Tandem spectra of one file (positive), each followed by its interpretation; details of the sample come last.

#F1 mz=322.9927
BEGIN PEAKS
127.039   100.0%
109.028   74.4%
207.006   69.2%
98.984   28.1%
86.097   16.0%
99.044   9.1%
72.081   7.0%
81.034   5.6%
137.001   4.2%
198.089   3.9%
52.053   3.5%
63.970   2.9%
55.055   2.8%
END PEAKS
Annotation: By mass alone: 109.028 C6H5O2+, 99.044 C5H7O2+, 86.097 C5H12N+, 81.034 C5H5O+, 72.081 C4H10N+. RT = 0.7 min

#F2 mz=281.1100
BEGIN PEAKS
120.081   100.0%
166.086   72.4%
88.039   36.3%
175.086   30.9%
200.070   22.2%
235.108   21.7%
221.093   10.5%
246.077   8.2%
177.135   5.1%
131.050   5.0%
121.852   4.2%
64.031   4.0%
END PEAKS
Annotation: [M+H]+ of C13H16N2O5; a weak lead is Asp-Phe, NC(CC(=O)O)C(=O)NC(Cc1ccccc1)C(=O)O or something close to it. (p = 0.56). RT = 1.0 min.
Peak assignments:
m/z 88.039 C3H6NO2+
m/z 120.081 C8H10N+
m/z 131.050 C9H7O+
m/z 166.086 C9H12NO2+
m/z 175.086 C10H11N2O+
m/z 200.070 C12H10NO2+ (CH7NO3 lost)
m/z 221.093 C11H13N2O3+ (C2H4O2 lost)
m/z 235.108 C12H15N2O3+ (CH2O2 lost)
m/z 246.077 C13H12NO4+ (H2O + NH3 lost)

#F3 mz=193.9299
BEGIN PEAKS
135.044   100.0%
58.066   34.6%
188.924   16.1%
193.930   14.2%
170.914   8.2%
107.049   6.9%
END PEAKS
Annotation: Unassigned. RT = 1.0 min

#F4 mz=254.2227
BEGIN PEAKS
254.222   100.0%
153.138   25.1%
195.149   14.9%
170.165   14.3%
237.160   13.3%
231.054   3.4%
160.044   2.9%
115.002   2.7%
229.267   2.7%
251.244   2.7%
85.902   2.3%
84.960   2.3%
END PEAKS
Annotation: Mass differences fit C3H9N to 195.149. By mass alone: 170.165 C9H20N3+, 153.138 C9H17N2+. Candidate ion formulas, none certain: C14H28N3O+, score 0.31. RT = 3.0 min

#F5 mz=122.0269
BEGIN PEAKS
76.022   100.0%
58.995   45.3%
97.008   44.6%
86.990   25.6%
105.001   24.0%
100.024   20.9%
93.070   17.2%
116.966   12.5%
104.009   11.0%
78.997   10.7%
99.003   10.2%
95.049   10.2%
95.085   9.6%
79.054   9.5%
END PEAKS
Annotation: Mass differences fit NH3 to 105.001, H2O + NH3 to 86.990, CH2O2 to 76.022. RT = 3.0 min

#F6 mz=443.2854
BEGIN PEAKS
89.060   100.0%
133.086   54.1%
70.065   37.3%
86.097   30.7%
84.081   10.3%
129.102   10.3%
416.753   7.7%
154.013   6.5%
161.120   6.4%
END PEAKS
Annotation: By mass alone: 133.086 C6H13O3+, 129.102 C6H13N2O+, 89.060 C4H9O2+, 86.097 C5H12N+, 84.081 C5H10N+, 70.065 C4H8N+. Candidate ion formulas, none certain: C21H39N4O6+, score 0.09. RT = 3.1 min

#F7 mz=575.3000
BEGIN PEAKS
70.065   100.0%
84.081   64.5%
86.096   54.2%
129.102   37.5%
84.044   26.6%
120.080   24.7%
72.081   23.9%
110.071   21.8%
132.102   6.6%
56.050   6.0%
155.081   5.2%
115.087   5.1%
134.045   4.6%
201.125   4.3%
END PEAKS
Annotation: By mass alone: 155.081 C7H11N2O2+, 132.102 C6H14NO2+, 129.102 C6H13N2O+, 120.080 C8H10N+, 115.087 C5H11N2O+, 110.071 C5H8N3+, 86.096 C5H12N+, 84.081 C5H10N+, 84.044 C4H6NO+, 72.081 C4H10N+, 70.065 C4H8N+, 56.050 C3H6N+. RT = 3.1 min

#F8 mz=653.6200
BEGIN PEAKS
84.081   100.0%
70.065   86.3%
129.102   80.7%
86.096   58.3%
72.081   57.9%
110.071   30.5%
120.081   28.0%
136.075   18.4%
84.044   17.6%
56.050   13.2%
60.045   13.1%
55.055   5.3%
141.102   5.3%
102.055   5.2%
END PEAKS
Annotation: By mass alone: 141.102 C7H13N2O+, 136.075 C8H10NO+, 129.102 C6H13N2O+, 120.081 C8H10N+, 110.071 C5H8N3+, 102.055 C4H8NO2+, 86.096 C5H12N+, 84.081 C5H10N+, 84.044 C4H6NO+, 72.081 C4H10N+, 70.065 C4H8N+, 60.045 C2H6NO+, 56.050 C3H6N+, 55.055 C4H7+. Candidate ion formulas, none certain: C40H81N2O4+, score 0.35. RT = 3.2 min

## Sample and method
Organism or sample type: Mus musculus
Instrument: Q Exactive
Study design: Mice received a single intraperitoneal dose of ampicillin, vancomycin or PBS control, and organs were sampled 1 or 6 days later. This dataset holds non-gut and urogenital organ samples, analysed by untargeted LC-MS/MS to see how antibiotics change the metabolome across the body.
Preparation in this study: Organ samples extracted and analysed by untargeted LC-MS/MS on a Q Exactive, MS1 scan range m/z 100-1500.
Sex: female
Material: thymus
Data set: ABX 3D Mouse Plates 22-28
Accession: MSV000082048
